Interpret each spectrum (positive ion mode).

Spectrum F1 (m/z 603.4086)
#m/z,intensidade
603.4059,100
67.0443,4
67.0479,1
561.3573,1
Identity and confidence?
Best ion formula, uncertain: C32H59O10+. A better scan would help confirm this. Elutes at 9.5 min.

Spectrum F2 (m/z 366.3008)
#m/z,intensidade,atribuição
366.2993,100,C22H40NO3+ precursor
88.0752,16,C4H10NO+
106.0858,16,C4H12NO2+
305.2467,4,C20H33O2+ (loss of C2H7NO)
104.0702,2,C4H10NO2+
348.2896,1,C22H38NO2+ (loss of H2O)
243.2101,1,
86.0595,1,C4H8NO+
70.0647,1,C4H8N+
261.2214,1,C18H29O+
177.1635,1,
Which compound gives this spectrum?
A weak lead: FA 18:3 amide of diethanolamine, C22H39NO3, [M+H]+. Confidence 0.63. Elutes at 9.5 min.

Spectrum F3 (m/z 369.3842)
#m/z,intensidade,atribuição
324.3257,100,C21H42NO+ (loss of C2H7N)
369.3835,98,C23H49N2O+ precursor
325.3289,29,
326.3322,2,
324.2967,2,
86.0961,1,
Identity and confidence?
[M+H]+ of C23H48N2O; probably Stearamidopropyl dimethylamine, CCCCCCCCCCCCCCCCCC(=O)NCCCN(C)C or a near isomer. Likely class: Fatty Acyls. Confidence 0.80. Elutes at 9.5 min.
Ranked candidates for C23H48N2O [M+H]+: Stearamidopropyl dimethylamine, CCCCCCCCCCCCCCCCCC(=O)NCCCN(C)C 0.80 | something else 0.20

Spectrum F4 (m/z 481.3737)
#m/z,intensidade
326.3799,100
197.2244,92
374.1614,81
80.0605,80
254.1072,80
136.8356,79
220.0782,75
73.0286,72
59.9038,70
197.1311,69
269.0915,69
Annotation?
The ion is C25H53O8+. A better scan would help confirm this. Elutes at 9.5 min.

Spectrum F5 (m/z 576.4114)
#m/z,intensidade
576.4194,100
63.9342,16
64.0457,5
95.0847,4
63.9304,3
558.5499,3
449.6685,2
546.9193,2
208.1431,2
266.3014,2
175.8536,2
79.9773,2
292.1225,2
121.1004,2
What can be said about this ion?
The ion is C30H58NO9+. A better scan would help confirm this. Elutes at 9.5 min.

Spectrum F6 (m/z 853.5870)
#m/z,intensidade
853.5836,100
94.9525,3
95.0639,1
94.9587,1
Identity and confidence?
Best ion formula, uncertain: C42H86NaO15+. This ion alone may not settle the call. Elutes at 9.6 min.

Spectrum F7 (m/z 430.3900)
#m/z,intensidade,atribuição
311.2944,100,C20H39O2+
312.2975,37,
430.3861,15,C25H52NO4+ precursor
313.3004,2,
311.3233,2,
311.3463,1,
311.3585,1,
Annotation?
[M]+ of C25H52NO4; a weak lead is bis(2-hydroxyethyl)-methyl-(2-octadecanoyloxyethyl)azanium, CCCCCCCCCCCCCCCCCC(=O)OCC[N+](C)(CCO)CCO or something close to it. Confidence 0.62. Elutes at 9.6 min.
Ranked candidates: bis(2-hydroxyethyl)-methyl-(2-octadecanoyloxyethyl)azanium, CCCCCCCCCCCCCCCCCC(=O)OCC[N+](C)(CCO)CCO as [M]+ 0.62 | 2-(2-prop-2-enoxyethoxy)ethyl octadecanoate, C=CCOCCOCCOC(=O)CCCCCCCCCCCCCCCCC as [M+NH4]+ 0.04 | 2-[2-[2-(methylamino)ethoxy]ethoxy]ethyl octadecanoate, CCCCCCCCCCCCCCCCCC(=O)OCCOCCOCCNC as [M+H]+ 0.03 | something else 0.31

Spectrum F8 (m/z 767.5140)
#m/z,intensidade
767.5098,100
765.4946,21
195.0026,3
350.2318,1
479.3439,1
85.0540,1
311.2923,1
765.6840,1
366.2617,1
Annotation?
The ion is C37H76NaO14+. This ion alone may not settle the call. Elutes at 9.6 min.

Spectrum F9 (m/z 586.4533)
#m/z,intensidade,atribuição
71.0852,100,C5H11+
133.0855,55,C6H13O3+
89.0593,47,C4H9O2+
117.0906,36,C6H13O2+
57.0702,26,C4H9+
283.1742,22,C12H27O7+
59.0494,21,C3H7O+
113.1321,17,C8H17+
177.1118,16,C8H17O4+
311.2940,12,C20H39O2+
201.1118,10,C10H17O4+
97.1007,9,C7H13+
171.1741,9,C11H23O+
111.1167,5,C8H15+
Best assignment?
[M+NH4]+ of C29H60O10; a weak lead is CCCCCCCCCCCOCCOCCOCCOCCOCCOCCOCCOCCOCCO or something close to it. Likely class: Organooxygen compounds. Confidence 0.51. Elutes at 9.7 min.

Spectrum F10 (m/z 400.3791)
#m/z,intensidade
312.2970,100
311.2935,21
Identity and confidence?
Best ion formula, uncertain: C24H50NO3+. Some main peaks are unassigned, so the spectrum may be mixed. Elutes at 9.7 min.

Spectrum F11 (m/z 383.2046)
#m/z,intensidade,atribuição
383.2033,100,C18H32NaO7+ precursor
327.1407,15,C14H24NaO7+ (loss of C4H8)
267.1198,7,C12H20NaO5+
281.1354,4,C13H22NaO5+
328.1443,2,
268.1232,1,
225.0731,1,
207.0625,1,
Which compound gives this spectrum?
[M+Na]+ of C18H32O7, probably Tributyl citrate, CCCCOC(=O)CC(O)(CC(=O)OCCCC)C(=O)OCCCC. Likely class: Carboxylic acids and derivatives. Confidence 0.86. Elutes at 9.7 min.
Ranked candidates for C18H32O7 [M+Na]+: Tributyl citrate, CCCCOC(=O)CC(O)(CC(=O)OCCCC)C(=O)OCCCC 0.86 | tris(2-methylpropyl) 2-hydroxypropane-1,2,3-tricarboxylate, CC(C)COC(=O)CC(O)(CC(=O)OCC(C)C)C(=O)OCC(C)C 0.06 | something else 0.08

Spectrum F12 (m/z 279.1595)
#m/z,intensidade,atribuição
149.0229,100,C8H5O3+
95.0851,35,C7H11+
109.1007,31,C8H13+
123.1164,29,C9H15+
81.0694,29,C6H9+
261.2209,25,
137.1320,12,C10H17+
135.1164,12,C10H15+
121.1007,12,C9H13+
67.0538,10,C5H7+
149.1320,9,C11H17+
243.2102,8,
147.1162,7,C11H15+
209.1532,7,C13H21O2+ (loss of C3H2O2)
Which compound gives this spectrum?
Likely formula C16H22O4 ([M+H]+, ion C16H23O4+). Likely class: Benzene and substituted derivatives. Confidence 0.95. Elutes at 9.7 min.
Ranked candidates for C16H22O4 [M+H]+: Dibutyl phthalate, CCCCOC(=O)c1ccccc1C(=O)OCCCC 0.30 | Diisobutyl phthalate, CC(C)COC(=O)c1ccccc1C(=O)OCC(C)C 0.10 | MEHP, CCCCC(CC)COC(=O)c1ccccc1C(=O)O 0.04 | something else 0.56

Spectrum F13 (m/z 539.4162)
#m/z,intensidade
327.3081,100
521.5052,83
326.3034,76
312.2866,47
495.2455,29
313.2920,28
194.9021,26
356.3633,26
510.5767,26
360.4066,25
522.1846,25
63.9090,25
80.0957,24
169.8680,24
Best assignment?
Best ion formula, uncertain: C28H59O9+. A better scan would help confirm this. Elutes at 9.8 min.

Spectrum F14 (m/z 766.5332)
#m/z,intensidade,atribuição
89.0592,100,C4H9O2+
133.0854,100,C6H13O3+
291.2312,77,C19H31O2+
247.2049,74,C17H27O+
87.0436,33,C4H7O2+
71.0851,26,C5H11+
85.1006,21,C6H13+
177.1118,20,C8H17O4+
165.0907,17,C10H13O2+
147.0801,16,C10H11O+
121.0644,15,C8H9O+
131.0696,10,C6H11O3+
107.0700,10,C4H11O3+
273.2203,9,C19H29O+
Annotation?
[M+NH4]+ of C39H72O13; a weak lead is CCCCCCCCCc1ccc(OCCOCCOCCOCCOCCOCCOCCOCCOCCOCCOCCOCCO)cc1 or something close to it. Confidence 0.52. Elutes at 9.8 min.
Ranked candidates for C39H72O13 [M+NH4]+: CCCCCCCCCc1ccc(OCCOCCOCCOCCOCCOCCOCCOCCOCCOCCOCCOCCO)cc1 0.33 | CCCCCCC(C)(C)c1ccc(OCCOCCOCCOCCOCCOCCOCCOCCOCCOCCOCCOCCO)cc1 0.04 | something else 0.63

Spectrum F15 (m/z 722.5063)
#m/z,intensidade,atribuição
89.0592,100,C4H9O2+
133.0854,100,C6H13O3+
291.2309,85,C19H31O2+
247.2048,76,C17H27O+
165.0903,22,C10H13O2+
87.0436,19,C4H7O2+
85.1006,17,C6H13+
147.0801,16,C10H11O+
71.0850,15,C5H11+
121.0640,15,C8H9O+
177.1124,14,C8H17O4+
131.0702,10,C6H11O3+
149.0961,8,C10H13O+
191.1067,7,C12H15O2+
Best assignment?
[M+NH4]+ of C37H68O12; a weak lead is CCCCCCCCCc1ccc(OCCOCCOCCOCCOCCOCCOCCOCCOCCOCCOCCO)cc1 or something close to it. Likely class: Phenol ethers. Confidence 0.52. Elutes at 9.8 min.
Ranked candidates for C37H68O12 [M+NH4]+: CCCCCCCCCc1ccc(OCCOCCOCCOCCOCCOCCOCCOCCOCCOCCOCCO)cc1 0.37 | CCCCCCC(C)(C)c1ccc(OCCOCCOCCOCCOCCOCCOCCOCCOCCOCCOCCO)cc1 0.11 | CCC(C)CCC(CC)c1ccc(OCCOCCOCCOCCOCCOCCOCCOCCOCCOCCOCCO)cc1 0.06 | something else 0.46

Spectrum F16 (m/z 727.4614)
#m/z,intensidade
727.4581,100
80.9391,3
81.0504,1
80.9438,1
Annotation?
The ion is C37H68NaO12+. This ion alone may not settle the call. Elutes at 9.8 min.

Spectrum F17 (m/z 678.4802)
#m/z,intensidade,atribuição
133.0854,100,C6H13O3+
89.0592,79,C4H9O2+
291.2310,76,C19H31O2+
247.2052,64,C17H27O+
177.1117,20,C8H17O4+
165.0907,19,C10H13O2+
71.0851,17,C5H11+
87.0435,16,C4H7O2+
85.1007,16,C6H13+
147.0800,14,C10H11O+
121.0645,14,C8H9O+
209.1158,8,C12H17O3+
149.0956,6,C10H13O+
107.0699,6,C4H11O3+
Best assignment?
[M+NH4]+ of C35H64O11; a weak lead is CCCCCCCCCc1ccc(OCCOCCOCCOCCOCCOCCOCCOCCOCCOCCO)cc1 or something close to it. Confidence 0.52. Elutes at 9.8 min.
Ranked candidates for C35H64O11 [M+NH4]+: CCCCCCCCCc1ccc(OCCOCCOCCOCCOCCOCCOCCOCCOCCOCCO)cc1 0.17 | CCCCCCC(C)(C)c1ccc(OCCOCCOCCOCCOCCOCCOCCOCCOCCOCCO)cc1 0.14 | CC(C)CC(C)CC(C)c1ccc(OCCOCCOCCOCCOCCOCCOCCOCCOCCOCCO)cc1 0.06 | something else 0.63

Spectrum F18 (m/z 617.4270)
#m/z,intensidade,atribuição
89.0592,100,C4H9O2+ (piece *CCOCCO)
133.0855,91,C6H13O3+ (piece *CCOCCOCCO)
247.2054,88,C17H27O+ (piece *CCOc1ccc(CCCCCCCCC)cc1)
291.2311,62,C19H31O2+ (piece *CCOCCOc1ccc(CCCCCCCCC)cc1)
121.0641,44,C8H9O+
71.0851,28,C5H11+ (piece *CCCCC)
165.0909,27,C10H13O2+
85.1007,22,C6H13+ (piece *CCCCCC)
147.0806,22,C10H11O+
149.0960,15,C10H13O+
87.0438,13,C4H7O2+
177.1119,12,C8H17O4+ (piece *CCOCCOCCOCCO)
163.1115,9,C11H15O+
107.0698,7,C4H11O3+ (piece *OCCOCCO)
Identity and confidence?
[M+H]+ of C33H60O10, probably Nonoxynol-9, CCCCCCCCCc1ccc(OCCOCCOCCOCCOCCOCCOCCOCCOCCO)cc1. Likely class: Phenol ethers. Confidence 0.73. Elutes at 9.9 min.
Ranked candidates for C33H60O10 [M+H]+: Nonoxynol-9, CCCCCCCCCc1ccc(OCCOCCOCCOCCOCCOCCOCCOCCOCCO)cc1 0.73 | CCC(C)CC(C)(CC)c1ccc(OCCOCCOCCOCCOCCOCCOCCOCCOCCO)cc1 0.04 | something else 0.23

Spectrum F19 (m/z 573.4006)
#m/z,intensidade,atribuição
89.0591,100,
247.2049,89,C17H27O+
133.0854,85,
291.2310,59,C19H31O2+
573.3954,43,C31H57O9+ precursor
121.0642,40,C8H9O+
165.0903,32,C10H13O2+
71.0851,32,C5H11+
147.0798,24,C10H11O+
85.1008,19,C6H13+
177.1118,14,
87.0434,14,C4H7O2+
107.0697,10,C4H11O3+
209.1164,8,C12H17O3+
Identity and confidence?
[M+H]+ of C31H56O9; a weak lead is CCCCCCCCCc1ccc(OCCOCCOCCOCCOCCOCCOCCOCCO)cc1 or something close to it. Likely class: Phenol ethers. Confidence 0.52. Elutes at 9.9 min.
Ranked candidates for C31H56O9 [M+H]+: CCCCCCCCCc1ccc(OCCOCCOCCOCCOCCOCCOCCOCCO)cc1 0.25 | CCCCCCC(C)(C)c1ccc(OCCOCCOCCOCCOCCOCCOCCOCCO)cc1 0.06 | CCC(C)CCC(CC)c1ccc(OCCOCCOCCOCCOCCOCCOCCOCCO)cc1 0.03 | something else 0.66

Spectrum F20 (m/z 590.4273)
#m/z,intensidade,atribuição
133.0854,100,
89.0592,90,
291.2308,90,C19H31O2+
247.2048,62,C17H27O+
165.0904,31,C10H13O2+
121.0643,25,C8H9O+
71.0851,22,C5H11+
177.1114,19,
85.1006,16,C6H13+
147.0798,13,C10H11O+
209.1165,13,C12H17O3+
87.0435,11,C4H7O2+
149.0957,9,C10H13O+
107.0697,8,C4H11O3+
Best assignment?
[M+NH4]+ of C31H56O9; a weak lead is CCCCCCCCCc1ccc(OCCOCCOCCOCCOCCOCCOCCOCCO)cc1 or something close to it. Likely class: Phenol ethers. Confidence 0.52. Elutes at 9.9 min.
Ranked candidates for C31H56O9 [M+NH4]+: CCCCCCCCCc1ccc(OCCOCCOCCOCCOCCOCCOCCOCCO)cc1 0.30 | CCCCCCC(C)(C)c1ccc(OCCOCCOCCOCCOCCOCCOCCOCCO)cc1 0.20 | something else 0.50

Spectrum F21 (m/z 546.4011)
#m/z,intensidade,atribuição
133.0853,100,
291.2308,89,C19H31O2+
89.0591,88,
247.2048,60,C17H27O+
165.0904,43,C10H13O2+
121.0642,33,C8H9O+
177.1115,21,
85.1007,20,C6H13+
71.0851,19,C5H11+
209.1163,18,C12H17O3+
147.0798,14,C10H11O+
87.0435,9,C4H7O2+
149.0954,8,C10H13O+
107.0697,7,C4H11O3+
What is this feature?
[M+NH4]+ of C29H52O8; a weak lead is CCCCCCCCCc1ccc(OCCOCCOCCOCCOCCOCCOCCO)cc1 or something close to it. Likely class: Benzene and substituted derivatives. Confidence 0.52. Elutes at 9.9 min.
Ranked candidates for C29H52O8 [M+NH4]+: CCCCCCCCCc1ccc(OCCOCCOCCOCCOCCOCCOCCO)cc1 0.22 | CCCCCCC(C)(C)c1ccc(OCCOCCOCCOCCOCCOCCOCCO)cc1 0.18 | something else 0.60

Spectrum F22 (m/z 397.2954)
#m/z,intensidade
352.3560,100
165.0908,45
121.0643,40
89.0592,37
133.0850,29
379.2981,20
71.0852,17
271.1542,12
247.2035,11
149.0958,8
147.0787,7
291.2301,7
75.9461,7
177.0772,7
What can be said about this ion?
Small ions: 165.0908 C10H13O2+, 149.0958 C10H13O+, 121.0643 C8H9O+, 89.0592 C4H9O2+, 71.0852 C5H11+. Possible markers: 89.0592 (polyethylene glycol unit). Formula: undetermined. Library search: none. Elutes at 9.9 min.

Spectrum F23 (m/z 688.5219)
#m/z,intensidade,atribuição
133.0856,100,C6H13O3+
89.0593,91,C4H9O2+
71.0852,54,C5H11+
117.0904,24,C6H13O2+
177.1117,20,C8H17O4+
57.0696,14,C4H9+
59.0488,12,C3H7O+
87.0434,10,C4H7O2+
113.1320,6,C8H17+
107.0696,6,C4H11O3+
659.4946,5,
131.0698,5,C6H11O3+
249.2596,5,
508.1526,4,
What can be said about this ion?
[M+NH4]+ of C34H70O12; a weak lead is CCCCCCCCCCCCOCCOCCOCCOCCOCCOCCOCCOCCOCCOCCOCCO or something close to it. Likely class: Organooxygen compounds. Confidence 0.54. Elutes at 9.9 min.
Ranked candidates for C34H70O12 [M+NH4]+: CCCCCCCCCCCCOCCOCCOCCOCCOCCOCCOCCOCCOCCOCCOCCO 0.54 | something else 0.46

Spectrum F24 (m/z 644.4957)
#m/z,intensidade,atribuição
133.0855,100,C6H13O3+
89.0592,87,C4H9O2+
71.0852,36,C5H11+
177.1115,21,C8H17O4+
117.0908,16,C6H13O2+
59.0487,9,C3H7O+
107.0695,9,C4H11O3+
57.0696,8,C4H9+
87.0436,6,C4H7O2+
283.1736,5,C12H27O7+
113.1318,5,C8H17+
131.0700,4,C6H11O3+
239.1494,4,
507.3079,2,
What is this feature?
[M+NH4]+ of C32H66O11; a weak lead is CCCCCCCCCCCCOCCOCCOCCOCCOCCOCCOCCOCCOCCOCCO or something close to it. Likely class: Organooxygen compounds. Confidence 0.51. Elutes at 10.0 min.
Ranked candidates for C32H66O11 [M+NH4]+: CCCCCCCCCCCCOCCOCCOCCOCCOCCOCCOCCOCCOCCOCCO 0.51 | something else 0.49

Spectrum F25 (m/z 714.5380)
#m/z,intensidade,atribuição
157.1218,100,C9H17O2+
57.0337,39,C3H5O+
115.0749,37,C6H11O2+
99.0798,33,C6H11O+
117.0905,16,C6H13O2+
59.0488,15,C3H7O+
81.0699,7,C6H9+
101.0954,6,C6H13O+
307.2826,5,
186.1252,4,
75.0439,4,C3H7O2+
185.2045,4,
97.0644,4,C6H9O+
98.9659,4,
Which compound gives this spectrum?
Best ion formula, uncertain: C36H76NO12+. Confidence 0.57. Elutes at 10.0 min.
Ranked candidates for C36H72O12 [M+NH4]+: C=CCOCC(C)OCC(C)OCC(C)OCC(C)OCC(C)OCC(C)OCC(C)OCC(C)OCC(C)OCC(C)OCC(C)O (in silico) 0.14 | something else 0.86

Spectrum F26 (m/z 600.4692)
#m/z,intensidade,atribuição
133.0854,100,C6H13O3+
89.0592,80,C4H9O2+
177.1116,23,C8H17O4+
71.0852,12,C5H11+
107.0695,8,C4H11O3+
239.1477,4,C10H23O6+
117.0900,4,C6H13O2+
87.0434,4,
131.0696,3,
151.0965,3,
57.0697,3,
175.0963,2,
130.0856,2,
371.2274,2,
Best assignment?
[M+NH4]+ of C30H62O10; probably Polidocanol, CCCCCCCCCCCCOCCOCCOCCOCCOCCOCCOCCOCCOCCO or a near isomer. Likely class: Organooxygen compounds. Confidence 0.85. Elutes at 10.0 min.
Ranked candidates for C30H62O10 [M+NH4]+: Polidocanol, CCCCCCCCCCCCOCCOCCOCCOCCOCCOCCOCCOCCOCCO 0.85 | something else 0.15

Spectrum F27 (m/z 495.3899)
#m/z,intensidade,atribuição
89.0592,100,C4H9O2+
133.0854,63,C6H13O3+
71.0851,27,C5H11+
85.1006,16,C6H13+
57.0695,14,C4H9+
177.1114,11,C8H17O4+
107.0697,8,C4H11O3+
117.0905,8,C6H13O2+
87.0435,5,C4H7O2+
73.0643,4,C4H9O+
151.0959,3,
59.0487,3,
97.1006,3,
130.0858,3,
Annotation?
[M+H]+ of C26H54O8; a weak lead is Dodecylheptaglycol, CCCCCCCCCCCCOCCOCCOCCOCCOCCOCCOCCO or something close to it. Likely class: Organooxygen compounds. Confidence 0.50. Elutes at 10.0 min.
Ranked candidates for C26H54O8 [M+H]+: Dodecylheptaglycol, CCCCCCCCCCCCOCCOCCOCCOCCOCCOCCOCCO 0.50 | something else 0.50

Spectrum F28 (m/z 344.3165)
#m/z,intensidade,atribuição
106.0857,100,C4H12NO2+
88.0752,51,C4H10NO+
283.2625,33,C18H35O2+ (loss of C2H7NO)
344.3151,17,C20H42NO3+ precursor
284.2660,6,
107.0889,4,
326.3047,4,
70.0647,3,
89.0784,2,
Annotation?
[M+H]+ of C20H41NO3; probably N,N-bis(2-hydroxyethyl)hexadecanamide, CCCCCCCCCCCCCCCC(=O)N(CCO)CCO or a near isomer. Likely class: Fatty Acyls. Confidence 0.78. Elutes at 10.1 min.
Ranked candidates for C20H41NO3 [M+H]+: N,N-bis(2-hydroxyethyl)hexadecanamide, CCCCCCCCCCCCCCCC(=O)N(CCO)CCO 0.78 | something else 0.22

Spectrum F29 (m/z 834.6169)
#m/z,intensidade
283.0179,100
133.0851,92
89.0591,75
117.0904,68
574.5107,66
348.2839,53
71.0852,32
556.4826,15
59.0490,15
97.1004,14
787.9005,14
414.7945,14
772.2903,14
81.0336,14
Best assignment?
Small ions: 117.0904 C6H13O2+, 97.1004 C7H13+, 89.0591 C4H9O2+, 81.0336 C5H5O+, 71.0852 C5H11+, 59.0490 C3H7O+. Possible markers: 89.0591 (polyethylene glycol unit). Formula: undetermined. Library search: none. Elutes at 10.1 min.

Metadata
Source given for the study: environmental samples
MS platform: LTQ Orbitrap Elite
Material: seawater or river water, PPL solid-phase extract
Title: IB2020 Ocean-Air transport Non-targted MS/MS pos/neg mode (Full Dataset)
